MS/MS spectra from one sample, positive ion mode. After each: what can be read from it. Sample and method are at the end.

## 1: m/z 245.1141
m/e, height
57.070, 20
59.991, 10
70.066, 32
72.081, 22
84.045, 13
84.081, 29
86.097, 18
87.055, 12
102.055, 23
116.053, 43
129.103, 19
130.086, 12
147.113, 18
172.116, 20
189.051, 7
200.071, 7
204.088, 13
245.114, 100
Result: Ion formula probably C11H21N2S2+. RT = 0.8 min.
Assigned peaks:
  57.070 C4H9+
  59.991 CH2NS+
  70.066 C4H8N+
  72.081 C4H10N+
  84.081 C5H10N+
  86.097 C5H12N+
  116.053 C5H10NS+
  172.116 C9H18NS+
  189.051 C7H13N2S2+
  204.088 C9H18NS2+
  245.114 precursor
Structure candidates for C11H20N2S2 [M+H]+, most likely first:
  0.18 CCCCN(CCCC)C(=S)SCC#N (in silico)
  0.82 other

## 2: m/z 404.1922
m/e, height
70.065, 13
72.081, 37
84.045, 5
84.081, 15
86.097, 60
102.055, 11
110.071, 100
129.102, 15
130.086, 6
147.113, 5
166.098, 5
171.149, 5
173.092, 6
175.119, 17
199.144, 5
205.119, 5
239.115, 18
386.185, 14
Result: Tentatively CC(O)C(NC(=O)C(N)Cc1cnc[nH]1)C(=O)NC(Cc1ccccc1)C(=O)O or a related isomer (C19H25N5O5, [M+H]+). Class: Polypeptides. A better scan would help confirm this. RT = 0.7 min.
Assigned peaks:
  70.065 C4H8N+
  72.081 C4H10N+
  84.045 C4H6NO+
  84.081 C5H10N+
  86.097 C5H12N+
  102.055 C4H8NO2+
  110.071 C5H8N3+
  129.102 C6H13N2O+
  130.086 C6H12NO2+
  147.113 C6H15N2O2+
  166.098 C8H12N3O+
  171.149 C9H19N2O+
  173.092 C7H13N2O3+
  175.119 C6H15N4O2+
  199.144 C10H19N2O2+
  205.119 C8H17N2O4+
  239.115 C10H15N4O3+
Structure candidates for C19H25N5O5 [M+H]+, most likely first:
  0.62 CC(O)C(NC(=O)C(N)Cc1cnc[nH]1)C(=O)NC(Cc1ccccc1)C(=O)O
  0.38 other

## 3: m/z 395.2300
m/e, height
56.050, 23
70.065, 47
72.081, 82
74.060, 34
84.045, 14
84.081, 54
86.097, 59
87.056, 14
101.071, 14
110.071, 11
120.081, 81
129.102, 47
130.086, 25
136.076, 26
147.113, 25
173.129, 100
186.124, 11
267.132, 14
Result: Small ions: 147.113 C6H15N2O2+, 136.076 C8H10NO+, 130.086 C6H12NO2+, 129.102 C6H13N2O+, 120.081 C8H10N+, 110.071 C5H8N3+, 101.071 C4H9N2O+, 87.056 C3H7N2O+, 86.097 C5H12N+, 84.081 C5H10N+, 84.045 C4H6NO+, 74.060 C3H8NO+, 72.081 C4H10N+, 70.065 C4H8N+, 56.050 C3H6N+. No formula scored well. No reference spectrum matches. RT = 0.8 min

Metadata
Organism or sample type: Mus musculus
MS platform: Q Exactive
Method: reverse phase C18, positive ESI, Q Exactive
Extract: methanol-water (1:1)
Dataset: ABX 3D Mouse Plates 1-16
Repository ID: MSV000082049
